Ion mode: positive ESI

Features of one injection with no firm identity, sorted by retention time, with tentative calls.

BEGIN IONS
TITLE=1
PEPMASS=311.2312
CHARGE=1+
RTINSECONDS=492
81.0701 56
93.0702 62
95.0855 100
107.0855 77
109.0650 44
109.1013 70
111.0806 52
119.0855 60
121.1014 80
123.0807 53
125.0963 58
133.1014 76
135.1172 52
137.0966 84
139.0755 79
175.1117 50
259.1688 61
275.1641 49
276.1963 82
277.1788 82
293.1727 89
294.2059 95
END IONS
Precursor loses NH3 to 294.2059. Low-mass fragments fit 133.1014 C10H13+, 125.0963 C8H13O+, 123.0807 C8H11O+, 121.1014 C9H13+, 119.0855 C9H11+, 111.0806 C7H11O+, 109.1013 C8H13+, 109.0650 C7H9O+, 107.0855 C8H11+, 95.0855 C7H11+, 93.0702 C7H9+, 81.0701 C6H9+. Formula: undetermined. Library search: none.

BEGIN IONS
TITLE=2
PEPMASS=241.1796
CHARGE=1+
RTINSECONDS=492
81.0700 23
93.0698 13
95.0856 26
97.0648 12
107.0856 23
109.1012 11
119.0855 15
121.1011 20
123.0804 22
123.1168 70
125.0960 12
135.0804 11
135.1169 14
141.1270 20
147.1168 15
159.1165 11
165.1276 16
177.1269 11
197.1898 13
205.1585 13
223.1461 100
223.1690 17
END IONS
Likely formula C14H24O3 ([M+H]+, ion C14H25O3+). Confidence 0.83.
Peaks: m/z 223.1690 C14H23O2+ (H2O lost); m/z 205.1585 C14H21O+ (2 H2O lost); m/z 197.1898 C13H25O+ (CO2 lost); m/z 177.1269 C12H17O+ (C2H8O2 lost); m/z 165.1276 C11H17O+ (C3H8O2 lost); m/z 159.1165 C12H15+ (C2H10O3 lost); m/z 147.1168 C11H15+ (C3H10O3 lost); m/z 141.1270 C9H17O+; m/z 135.1169 C10H15+; m/z 125.0960 C8H13O+; m/z 123.1168 C9H15+; m/z 123.0804 C8H11O+; m/z 121.1011 C9H13+; m/z 119.0855 C9H11+; m/z 109.1012 C8H13+; m/z 107.0856 C8H11+; m/z 97.0648 C6H9O+; m/z 95.0856 C7H11+; m/z 93.0698 C7H9+; m/z 81.0700 C6H9+

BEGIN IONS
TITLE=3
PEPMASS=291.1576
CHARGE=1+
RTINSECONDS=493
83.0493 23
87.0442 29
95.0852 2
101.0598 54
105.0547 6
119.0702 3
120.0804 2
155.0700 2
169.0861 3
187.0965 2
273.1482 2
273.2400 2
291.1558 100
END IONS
Ranked ion formulas (unconfirmed): C17H23O4+ (91% of fragment height). If right, neutral C17H22O4, [M+H]+. Under C17H23O4+: peaks explained: 187.0965 C9H15O4+, 169.0861 C9H13O3+, 155.0700 C8H11O3+, 119.0702 C5H11O3+, 105.0547 C4H9O3+, 101.0598 C5H9O2+, 87.0442 C4H7O2+, 83.0493 C5H7O+. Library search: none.

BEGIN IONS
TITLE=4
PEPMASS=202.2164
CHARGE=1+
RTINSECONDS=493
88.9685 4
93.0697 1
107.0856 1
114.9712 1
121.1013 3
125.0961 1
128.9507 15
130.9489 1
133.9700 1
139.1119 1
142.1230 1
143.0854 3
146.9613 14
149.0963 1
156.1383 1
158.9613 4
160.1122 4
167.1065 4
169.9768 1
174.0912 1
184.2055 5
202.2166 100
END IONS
Ion formula probably C12H28NO+.

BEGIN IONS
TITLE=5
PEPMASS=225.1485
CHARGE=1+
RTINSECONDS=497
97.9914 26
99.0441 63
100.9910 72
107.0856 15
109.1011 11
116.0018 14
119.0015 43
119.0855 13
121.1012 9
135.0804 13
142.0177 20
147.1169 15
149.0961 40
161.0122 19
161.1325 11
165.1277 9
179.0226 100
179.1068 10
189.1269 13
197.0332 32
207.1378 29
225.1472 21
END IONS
Likely formula C13H20O3 ([M+H]+, ion C13H21O3+). Much of the strong signal is not assigned to this ion.

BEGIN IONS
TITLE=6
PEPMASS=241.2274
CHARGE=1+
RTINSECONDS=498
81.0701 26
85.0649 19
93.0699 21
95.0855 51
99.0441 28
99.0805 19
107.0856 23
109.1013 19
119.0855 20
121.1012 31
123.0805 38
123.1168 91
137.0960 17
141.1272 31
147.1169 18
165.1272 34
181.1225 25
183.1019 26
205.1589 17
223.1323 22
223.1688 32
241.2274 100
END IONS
Ion formula probably C14H29N2O+. This spectrum alone may not be enough to confirm it. Confidence 0.65.
Ranked candidates for C14H28N2O [M+H]+: N,N-dibutylpiperidine-1-carboxamide, CCCCN(CCCC)C(=O)N1CCCCC1: 0.16; none of these: 0.84
Peaks: m/z 241.2274 C14H29N2O+ (precursor); m/z 141.1272 C9H17O+; m/z 123.1168 C9H15+; m/z 123.0805 C8H11O+; m/z 121.1012 C9H13+; m/z 119.0855 C9H11+; m/z 109.1013 C8H13+; m/z 107.0856 C8H11+; m/z 99.0805 C6H11O+; m/z 95.0855 C7H11+; m/z 93.0699 C7H9+; m/z 85.0649 C5H9O+; m/z 81.0701 C6H9+

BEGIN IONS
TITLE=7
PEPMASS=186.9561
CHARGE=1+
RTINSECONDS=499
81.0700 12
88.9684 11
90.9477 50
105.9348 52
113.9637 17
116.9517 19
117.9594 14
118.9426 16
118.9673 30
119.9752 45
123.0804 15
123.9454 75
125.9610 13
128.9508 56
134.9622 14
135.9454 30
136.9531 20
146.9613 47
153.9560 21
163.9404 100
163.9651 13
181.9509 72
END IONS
Reads as inorganic or metal-containing ion. Confidence 0.80.

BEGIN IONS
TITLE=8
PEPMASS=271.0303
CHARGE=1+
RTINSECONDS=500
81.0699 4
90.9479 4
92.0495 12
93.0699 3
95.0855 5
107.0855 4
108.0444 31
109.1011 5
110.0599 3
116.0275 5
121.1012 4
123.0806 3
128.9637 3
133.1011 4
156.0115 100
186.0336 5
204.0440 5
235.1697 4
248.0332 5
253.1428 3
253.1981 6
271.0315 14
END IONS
[M+H]+ of C9H10N4O2S2, probably sulfamethizole, Cc1nnc(NS(=O)(=O)c2ccc(N)cc2)s1. Confidence 0.86.
Ranked candidates for C9H10N4O2S2 [M+H]+: sulfamethizole, Cc1nnc(NS(=O)(=O)c2ccc(N)cc2)s1: 0.86; none of these: 0.14
Peaks: m/z 271.0315 C9H11N4O2S2+ (precursor); m/z 186.0336 C6H8N3O2S+ (C3H3NS lost); m/z 156.0115 C6H6NO2S+ (*S(=O)(=O)c1ccc(N)cc1); m/z 116.0275 C3H6N3S+; m/z 108.0444 C6H6NO+; m/z 95.0855 C7H11+; m/z 92.0495 C6H6N+ (*c1ccc(N)cc1)

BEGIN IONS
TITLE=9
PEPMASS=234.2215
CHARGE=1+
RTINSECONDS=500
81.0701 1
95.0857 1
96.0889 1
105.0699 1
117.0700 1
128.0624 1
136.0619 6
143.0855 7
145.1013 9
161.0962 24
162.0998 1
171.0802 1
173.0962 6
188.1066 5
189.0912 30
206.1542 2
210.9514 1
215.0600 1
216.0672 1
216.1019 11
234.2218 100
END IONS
Formula: undetermined. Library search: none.

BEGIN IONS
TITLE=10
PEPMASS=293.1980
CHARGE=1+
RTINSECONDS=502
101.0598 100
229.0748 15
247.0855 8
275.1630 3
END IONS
Likely formula C14H28O6 ([M+H]+, ion C14H29O6+). Confidence 0.84.
Peaks: m/z 101.0598 C5H9O2+

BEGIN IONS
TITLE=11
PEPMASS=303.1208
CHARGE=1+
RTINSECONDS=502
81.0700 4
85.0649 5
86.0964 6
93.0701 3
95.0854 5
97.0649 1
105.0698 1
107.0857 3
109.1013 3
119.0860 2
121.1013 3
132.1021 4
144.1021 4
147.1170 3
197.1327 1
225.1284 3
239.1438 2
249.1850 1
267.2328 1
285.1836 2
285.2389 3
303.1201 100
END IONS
Low-mass fragments fit 147.1170 C11H15+, 144.1021 C7H14NO2+, 132.1021 C6H14NO2+, 121.1013 C9H13+, 119.0860 C9H11+, 109.1013 C8H13+, 107.0857 C8H11+, 105.0698 C8H9+, 95.0854 C7H11+, 93.0701 C7H9+, 86.0964 C5H12N+, 85.0649 C5H9O+, 81.0700 C6H9+. Formula: undetermined. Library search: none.

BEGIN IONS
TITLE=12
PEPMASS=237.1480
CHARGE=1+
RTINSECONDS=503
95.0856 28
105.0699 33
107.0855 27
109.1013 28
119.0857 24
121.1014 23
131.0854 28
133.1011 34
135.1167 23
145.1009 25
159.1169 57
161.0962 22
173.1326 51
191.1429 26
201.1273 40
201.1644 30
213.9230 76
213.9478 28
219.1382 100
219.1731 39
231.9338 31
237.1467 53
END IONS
Precursor loses H2O to 219.1382, 2 H2O to 201.1273, CH2O2 to 191.1429, CH2O2 + H2O to 173.1326. Low-mass fragments fit 173.1326 C13H17+, 159.1169 C12H15+, 145.1009 C11H13+, 135.1167 C10H15+, 133.1011 C10H13+, 131.0854 C10H11+, 121.1014 C9H13+, 119.0857 C9H11+, 109.1013 C8H13+, 107.0855 C8H11+, 105.0699 C8H9+, 95.0856 C7H11+. Formula: undetermined. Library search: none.

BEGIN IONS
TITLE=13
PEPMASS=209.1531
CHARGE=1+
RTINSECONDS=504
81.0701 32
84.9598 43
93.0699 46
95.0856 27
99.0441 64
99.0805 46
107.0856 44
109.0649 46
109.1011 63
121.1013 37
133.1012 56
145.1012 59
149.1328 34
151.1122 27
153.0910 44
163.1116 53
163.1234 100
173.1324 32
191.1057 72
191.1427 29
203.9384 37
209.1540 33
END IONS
Likely formula C13H20O2 ([M+H]+, ion C13H21O2+). Confidence 0.81.
Peaks: m/z 209.1540 C13H21O2+ (precursor); m/z 191.1427 C13H19O+ (H2O lost); m/z 173.1324 C13H17+ (2 H2O lost); m/z 163.1116 C11H15O+ (C2H6O lost); m/z 153.0910 C9H13O2+ (C4H8 lost); m/z 151.1122 C10H15O+ (C3H6O lost); m/z 149.1328 C11H17+ (C2H4O2 lost); m/z 145.1012 C11H13+ (C2H8O2 lost); m/z 133.1012 C10H13+ (C3H8O2 lost); m/z 121.1013 C9H13+ (C4H8O2 lost); m/z 109.1011 C8H13+; m/z 109.0649 C7H9O+; m/z 107.0856 C8H11+; m/z 99.0805 C6H11O+; m/z 99.0441 C5H7O2+; m/z 95.0856 C7H11+; m/z 93.0699 C7H9+; m/z 81.0701 C6H9+

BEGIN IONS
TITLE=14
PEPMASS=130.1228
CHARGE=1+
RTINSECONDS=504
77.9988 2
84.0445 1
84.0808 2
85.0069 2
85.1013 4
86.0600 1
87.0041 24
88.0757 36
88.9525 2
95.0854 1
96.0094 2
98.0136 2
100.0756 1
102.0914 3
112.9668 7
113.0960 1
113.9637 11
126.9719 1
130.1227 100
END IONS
Likely formula C7H15NO ([M+H]+, ion C7H16NO+).

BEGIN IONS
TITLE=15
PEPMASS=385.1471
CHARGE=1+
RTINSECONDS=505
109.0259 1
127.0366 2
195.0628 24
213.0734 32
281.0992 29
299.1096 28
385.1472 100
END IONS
[M+Na]+ of C16H26O9, probably CC(O)CC(=O)OC(C)CC(=O)OC(C)CC(=O)OC(C)CC(=O)O. Confidence 0.78.
Ranked candidates for C16H26O9 [M+Na]+: CC(O)CC(=O)OC(C)CC(=O)OC(C)CC(=O)OC(C)CC(=O)O: 0.78; none of these: 0.22
Peaks: m/z 385.1472 C16H26NaO9+ (precursor); m/z 299.1096 C12H20NaO7+ (C4H6O2 lost); m/z 281.0992 C12H18NaO6+; m/z 213.0734 C8H14NaO5+; m/z 195.0628 C8H12NaO4+; m/z 127.0366 C4H8NaO3+

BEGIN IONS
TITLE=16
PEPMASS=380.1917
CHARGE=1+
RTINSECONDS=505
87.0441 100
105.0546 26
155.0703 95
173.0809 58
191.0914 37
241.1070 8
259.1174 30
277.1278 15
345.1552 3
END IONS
[M+NH4]+ of C16H26O9, probably CC(O)CC(=O)OC(C)CC(=O)OC(C)CC(=O)OC(C)CC(=O)O. Confidence 0.71.
Ranked candidates for C16H26O9 [M+NH4]+: CC(O)CC(=O)OC(C)CC(=O)OC(C)CC(=O)OC(C)CC(=O)O: 0.71; none of these: 0.29
Peaks: m/z 277.1278 C12H21O7+; m/z 259.1174 C12H19O6+; m/z 191.0914 C8H15O5+; m/z 173.0809 C8H13O4+; m/z 155.0703 C8H11O3+; m/z 105.0546 C4H9O3+; m/z 87.0441 C4H7O2+

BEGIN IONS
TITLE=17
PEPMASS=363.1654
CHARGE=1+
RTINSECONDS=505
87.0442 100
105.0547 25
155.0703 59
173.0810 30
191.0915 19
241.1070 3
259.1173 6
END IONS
[M+H]+ of C16H26O9; best candidate, uncertain: CC(O)CC(=O)OC(C)CC(=O)OC(C)CC(=O)OC(C)CC(=O)O. Confidence 0.64.
Ranked candidates for C16H26O9 [M+H]+: CC(O)CC(=O)OC(C)CC(=O)OC(C)CC(=O)OC(C)CC(=O)O: 0.64; none of these: 0.36
Peaks: m/z 259.1173 C12H19O6+; m/z 191.0915 C8H15O5+; m/z 173.0810 C8H13O4+; m/z 155.0703 C8H11O3+; m/z 105.0547 C4H9O3+; m/z 87.0442 C4H7O2+

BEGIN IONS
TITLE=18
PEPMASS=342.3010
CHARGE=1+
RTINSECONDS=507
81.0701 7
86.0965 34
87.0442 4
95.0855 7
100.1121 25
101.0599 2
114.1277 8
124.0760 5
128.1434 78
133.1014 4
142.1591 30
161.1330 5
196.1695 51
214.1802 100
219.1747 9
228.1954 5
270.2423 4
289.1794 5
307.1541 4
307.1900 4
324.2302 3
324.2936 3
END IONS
Composition C20H40NO3+; not identified further. A better scan would help confirm this. Confidence 0.91.
Peaks: m/z 270.2423 C16H32NO2+ (C4H8O lost); m/z 228.1954 C13H26NO2+; m/z 214.1802 C12H24NO2+; m/z 196.1695 C12H22NO+; m/z 161.1330 C12H17+; m/z 142.1591 C9H20N+; m/z 128.1434 C8H18N+; m/z 124.0760 C7H10NO+; m/z 114.1277 C7H16N+; m/z 100.1121 C6H14N+; m/z 95.0855 C7H11+; m/z 87.0442 C4H7O2+; m/z 86.0965 C5H12N+; m/z 81.0701 C6H9+

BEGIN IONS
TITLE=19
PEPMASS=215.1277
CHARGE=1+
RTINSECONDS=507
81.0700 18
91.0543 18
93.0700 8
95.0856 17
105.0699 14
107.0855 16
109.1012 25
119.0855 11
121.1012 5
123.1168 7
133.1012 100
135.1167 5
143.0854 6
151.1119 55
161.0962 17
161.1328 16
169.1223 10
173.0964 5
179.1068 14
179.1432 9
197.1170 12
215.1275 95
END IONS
A weak lead: FA 11:2;O2, C11H18O4, [M+H]+. Confidence 0.60.
Peaks: m/z 215.1275 C11H19O4+ (precursor); m/z 197.1170 C11H17O3+ (H2O lost); m/z 179.1068 C11H15O2+ (2 H2O lost); m/z 169.1223 C10H17O2+ (CH2O2 lost); m/z 161.0962 C11H13O+ (3 H2O lost); m/z 151.1119 C10H15O+ (CH2O2 + H2O lost); m/z 143.0854 C11H11+ (H8O4 lost); m/z 135.1167 C10H15+ (CH4O4 lost); m/z 133.1012 C10H13+ (CH6O4 lost); m/z 123.1168 C9H15+ (C2H4O4 lost); m/z 121.1012 C9H13+ (C2H6O4 lost); m/z 119.0855 C9H11+ (C2H8O4 lost); m/z 109.1012 C8H13+; m/z 107.0855 C8H11+; m/z 105.0699 C8H9+; m/z 95.0856 C7H11+; m/z 93.0700 C7H9+; m/z 91.0543 C7H7+; m/z 81.0700 C6H9+

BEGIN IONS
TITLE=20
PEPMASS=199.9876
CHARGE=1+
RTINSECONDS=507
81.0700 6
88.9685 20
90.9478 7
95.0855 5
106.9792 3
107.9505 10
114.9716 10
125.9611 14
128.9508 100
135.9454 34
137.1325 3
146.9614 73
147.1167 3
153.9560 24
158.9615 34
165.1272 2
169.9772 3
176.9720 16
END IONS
Reads as inorganic or metal-containing ion. Confidence 0.80.

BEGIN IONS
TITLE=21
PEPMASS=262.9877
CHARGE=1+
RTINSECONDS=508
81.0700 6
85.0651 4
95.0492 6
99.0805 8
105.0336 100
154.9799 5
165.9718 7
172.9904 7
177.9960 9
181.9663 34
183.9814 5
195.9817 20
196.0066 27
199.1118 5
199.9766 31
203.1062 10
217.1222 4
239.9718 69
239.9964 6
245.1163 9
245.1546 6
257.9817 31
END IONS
Reads as inorganic or metal-containing ion. A better scan would help confirm this. Confidence 0.78.

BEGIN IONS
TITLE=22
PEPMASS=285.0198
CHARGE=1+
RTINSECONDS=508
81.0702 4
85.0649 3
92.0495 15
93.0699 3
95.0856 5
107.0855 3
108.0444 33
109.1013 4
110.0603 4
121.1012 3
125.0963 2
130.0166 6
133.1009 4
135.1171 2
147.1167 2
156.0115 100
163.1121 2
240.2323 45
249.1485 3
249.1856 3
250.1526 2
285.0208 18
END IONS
[M+H]+ of C10H9ClN4O2S, probably Sulfachloropyridazine, Nc1ccc(S(=O)(=O)Nc2ccc(Cl)nn2)cc1. A better scan would help confirm this. Confidence 0.78.
Ranked candidates for C10H9ClN4O2S [M+H]+: Sulfachloropyridazine, Nc1ccc(S(=O)(=O)Nc2ccc(Cl)nn2)cc1: 0.78; Sulfaclozine, Nc1ccc(S(=O)(=O)Nc2cncc(Cl)n2)cc1: 0.03; none of these: 0.19
Peaks: m/z 285.0208 C10H10ClN4O2S+ (precursor); m/z 156.0115 C6H6NO2S+ (*S(=O)(=O)c1ccc(N)cc1); m/z 130.0166 C4H5ClN3+ (*Nc1ccc(Cl)nn1); m/z 108.0444 C6H6NO+; m/z 92.0495 C6H6N+ (*c1ccc(N)cc1); m/z 81.0702 C6H9+
